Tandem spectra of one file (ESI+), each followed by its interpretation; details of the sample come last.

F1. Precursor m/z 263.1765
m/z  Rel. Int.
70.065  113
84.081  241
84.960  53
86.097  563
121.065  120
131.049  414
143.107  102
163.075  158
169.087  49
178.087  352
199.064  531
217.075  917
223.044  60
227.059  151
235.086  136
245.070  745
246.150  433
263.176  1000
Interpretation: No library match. No confident formula. Mass differences fit NH3 to 246.150. Low-mass fragments fit 86.097 C5H12N+, 84.081 C5H10N+, 70.065 C4H8N+. Observed at 1.0 min.

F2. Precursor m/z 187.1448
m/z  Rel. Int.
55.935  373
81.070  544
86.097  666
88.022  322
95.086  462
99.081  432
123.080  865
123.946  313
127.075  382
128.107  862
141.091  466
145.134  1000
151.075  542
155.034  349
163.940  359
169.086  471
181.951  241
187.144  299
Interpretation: Likely N-(5-acetamidopentyl)acetamide, CC(=O)NCCCCCNC(C)=O (C9H18N2O2, [M+H]+). Class: Carboxylic acids and derivatives. (p = 0.72). Observed at 1.5 min.
Peak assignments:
- 187.144: C9H19N2O2+ precursor
- 145.134: C7H17N2O+
- 141.091: C8H13O2+
- 128.107: C7H14NO+
- 127.075: C7H11O2+
- 99.081: C6H11O+
- 95.086: C7H11+
- 86.097: C5H12N+
- 81.070: C6H9+
Chance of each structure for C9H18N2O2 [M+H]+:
- N-(5-acetamidopentyl)acetamide, CC(=O)NCCCCCNC(C)=O: 0.72
- something else: 0.28

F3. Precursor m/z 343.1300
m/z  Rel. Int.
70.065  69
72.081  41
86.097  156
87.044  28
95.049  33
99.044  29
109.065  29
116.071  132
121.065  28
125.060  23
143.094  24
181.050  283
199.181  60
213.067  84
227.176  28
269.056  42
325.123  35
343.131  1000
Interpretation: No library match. Tentative formulas, best first: C18H19N2O5+ (score 0.41, explains 87%). Low-mass fragments fit 116.071 C5H10NO2+, 109.065 C7H9O+, 87.044 C4H7O2+, 86.097 C5H12N+, 72.081 C4H10N+, 70.065 C4H8N+. Observed at 2.1 min.

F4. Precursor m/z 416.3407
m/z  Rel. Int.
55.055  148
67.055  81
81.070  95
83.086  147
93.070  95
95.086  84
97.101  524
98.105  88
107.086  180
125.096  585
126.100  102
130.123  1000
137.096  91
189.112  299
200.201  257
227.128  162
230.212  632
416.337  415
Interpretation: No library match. No confident formula. Low-mass fragments fit 137.096 C9H13O+, 107.086 C8H11+, 97.101 C7H13+, 95.086 C7H11+, 93.070 C7H9+, 83.086 C6H11+, 81.070 C6H9+, 67.055 C5H7+, 55.055 C4H7+. Observed at 3.9 min.

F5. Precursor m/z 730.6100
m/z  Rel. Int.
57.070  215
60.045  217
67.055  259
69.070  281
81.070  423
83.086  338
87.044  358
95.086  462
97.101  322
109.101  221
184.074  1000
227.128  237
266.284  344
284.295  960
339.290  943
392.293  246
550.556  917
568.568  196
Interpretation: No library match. Tentative formulas, best first: C42H85NO6P+ (score 0.80, explains 100%). Assuming C42H85NO6P+: fragment formulas: 568.568 C36H74NO3+, 550.556 C36H72NO2+, 392.293 C20H43NO4P+, 339.290 C21H39O3+, 284.295 C18H38NO+, 266.284 C18H36N+, 184.074 C5H15NO4P+, 109.101 C8H13+, 97.101 C7H13+, 95.086 C7H11+, 87.044 C4H7O2+, 83.086 C6H11+, 81.070 C6H9+, 69.070 C5H9+, 67.055 C5H7+, 60.045 C2H6NO+, 57.070 C4H9+. Observed at 5.5 min.

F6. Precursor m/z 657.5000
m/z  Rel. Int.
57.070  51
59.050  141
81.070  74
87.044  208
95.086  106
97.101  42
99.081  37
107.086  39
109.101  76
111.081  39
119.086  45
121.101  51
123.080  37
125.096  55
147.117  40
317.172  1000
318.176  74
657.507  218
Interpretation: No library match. No confident formula. Low-mass fragments fit 109.101 C8H13+, 95.086 C7H11+, 87.044 C4H7O2+, 81.070 C6H9+, 59.050 C3H7O+, 57.070 C4H9+. Observed at 6.0 min.

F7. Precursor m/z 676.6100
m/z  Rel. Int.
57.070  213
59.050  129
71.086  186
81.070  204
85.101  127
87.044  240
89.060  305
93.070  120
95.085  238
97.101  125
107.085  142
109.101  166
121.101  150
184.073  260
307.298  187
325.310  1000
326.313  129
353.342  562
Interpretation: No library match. Tentative formulas, best first: C39H82NO7+ (score 0.46, explains 91%). Low-mass fragments fit 109.101 C8H13+, 107.085 C8H11+, 97.101 C7H13+, 95.085 C7H11+, 93.070 C7H9+, 89.060 C4H9O2+, 87.044 C4H7O2+, 85.101 C6H13+, 81.070 C6H9+, 71.086 C5H11+, 59.050 C3H7O+, 57.070 C4H9+. Observed at 6.2 min.

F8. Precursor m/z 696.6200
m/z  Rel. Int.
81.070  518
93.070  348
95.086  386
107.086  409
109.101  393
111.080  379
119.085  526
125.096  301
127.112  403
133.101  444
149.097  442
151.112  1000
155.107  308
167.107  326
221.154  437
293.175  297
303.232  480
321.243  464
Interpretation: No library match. No confident formula. Low-mass fragments fit 155.107 C9H15O2+, 149.097 C10H13O+, 127.112 C8H15O+, 119.085 C9H11+, 109.101 C8H13+, 107.086 C8H11+, 95.086 C7H11+, 93.070 C7H9+, 81.070 C6H9+. Observed at 6.3 min.

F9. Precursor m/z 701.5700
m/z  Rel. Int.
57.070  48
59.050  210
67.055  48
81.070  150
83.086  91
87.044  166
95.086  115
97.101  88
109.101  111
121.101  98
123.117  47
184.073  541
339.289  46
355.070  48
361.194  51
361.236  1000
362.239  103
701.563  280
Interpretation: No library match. No confident formula. Low-mass fragments fit 109.101 C8H13+, 97.101 C7H13+, 95.086 C7H11+, 87.044 C4H7O2+, 83.086 C6H11+, 81.070 C6H9+, 59.050 C3H7O+. Observed at 6.3 min.

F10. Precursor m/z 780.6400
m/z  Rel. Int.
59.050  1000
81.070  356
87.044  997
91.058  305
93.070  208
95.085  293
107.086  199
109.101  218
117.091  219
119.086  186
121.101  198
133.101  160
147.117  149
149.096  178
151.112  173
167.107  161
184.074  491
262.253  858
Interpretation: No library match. No confident formula. Low-mass fragments fit 147.117 C11H15+, 119.086 C9H11+, 117.091 C6H13O2+, 109.101 C8H13+, 107.086 C8H11+, 95.085 C7H11+, 93.070 C7H9+, 87.044 C4H7O2+, 81.070 C6H9+, 59.050 C3H7O+. Observed at 6.3 min.

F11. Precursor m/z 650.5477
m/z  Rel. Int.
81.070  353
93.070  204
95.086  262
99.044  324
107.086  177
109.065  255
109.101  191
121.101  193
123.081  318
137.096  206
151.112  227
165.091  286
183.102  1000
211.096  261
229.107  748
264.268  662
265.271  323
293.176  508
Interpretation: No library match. Tentative formulas, best first: C36H77NO6P+ (score 0.14, explains 95%). Low-mass fragments fit 109.101 C8H13+, 107.086 C8H11+, 95.086 C7H11+, 93.070 C7H9+, 81.070 C6H9+. Observed at 6.5 min.

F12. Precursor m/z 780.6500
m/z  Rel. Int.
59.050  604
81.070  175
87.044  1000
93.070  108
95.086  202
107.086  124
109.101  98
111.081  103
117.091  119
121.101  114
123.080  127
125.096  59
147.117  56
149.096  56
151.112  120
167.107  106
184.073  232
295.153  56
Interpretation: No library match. No confident formula. Low-mass fragments fit 147.117 C11H15+, 117.091 C6H13O2+, 109.101 C8H13+, 107.086 C8H11+, 95.086 C7H11+, 93.070 C7H9+, 87.044 C4H7O2+, 81.070 C6H9+, 59.050 C3H7O+. Observed at 6.9 min.

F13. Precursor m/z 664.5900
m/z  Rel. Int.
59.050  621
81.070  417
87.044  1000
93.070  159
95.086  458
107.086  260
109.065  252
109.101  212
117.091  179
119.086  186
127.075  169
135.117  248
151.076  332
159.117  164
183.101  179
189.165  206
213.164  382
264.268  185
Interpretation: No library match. Tentative formulas, best first: C41H78NO5+ (score 0.52, explains 100%). Top candidate: [M+NH4]+ of C41H74O5. Assuming C41H78NO5+: peaks explained: 264.268 C18H34N+, 213.164 C16H21+, 189.165 C14H21+, 183.101 C10H15O3+, 159.117 C12H15+, 151.076 C9H11O2+, 135.117 C10H15+, 127.075 C7H11O2+, 119.086 C9H11+, 117.091 C6H13O2+, 109.101 C8H13+, 109.065 C7H9O+, 107.086 C8H11+, 95.086 C7H11+, 93.070 C7H9+, 87.044 C4H7O2+, 81.070 C6H9+, 59.050 C3H7O+. Observed at 6.9 min.

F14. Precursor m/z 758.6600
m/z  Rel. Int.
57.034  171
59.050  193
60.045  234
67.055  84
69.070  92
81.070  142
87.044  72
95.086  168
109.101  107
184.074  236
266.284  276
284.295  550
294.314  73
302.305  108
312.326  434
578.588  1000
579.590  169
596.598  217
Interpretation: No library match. No confident formula. Low-mass fragments fit 109.101 C8H13+, 95.086 C7H11+, 87.044 C4H7O2+, 81.070 C6H9+, 69.070 C5H9+, 67.055 C5H7+, 60.045 C2H6NO+, 59.050 C3H7O+, 57.034 C3H5O+. Observed at 6.9 min.

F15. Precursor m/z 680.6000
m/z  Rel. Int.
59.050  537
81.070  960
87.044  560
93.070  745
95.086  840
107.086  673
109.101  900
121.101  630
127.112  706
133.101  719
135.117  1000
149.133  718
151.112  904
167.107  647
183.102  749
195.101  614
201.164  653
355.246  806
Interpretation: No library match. Tentative formulas, best first: C45H78NO3+ (score 0.45, explains 95%). Low-mass fragments fit 149.133 C11H17+, 135.117 C10H15+, 109.101 C8H13+, 107.086 C8H11+, 95.086 C7H11+, 93.070 C7H9+, 87.044 C4H7O2+, 81.070 C6H9+, 59.050 C3H7O+. Observed at 7.0 min.

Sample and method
Organism: Homo sapiens
MS platform: Q Exactive
Clinical group: healthy
Material: vagina
Method: C18 positive ESI, Q Exactive
Extract: ethanol-water (9:1)
Data set: Amerindians UrbanizationGradient
Accession: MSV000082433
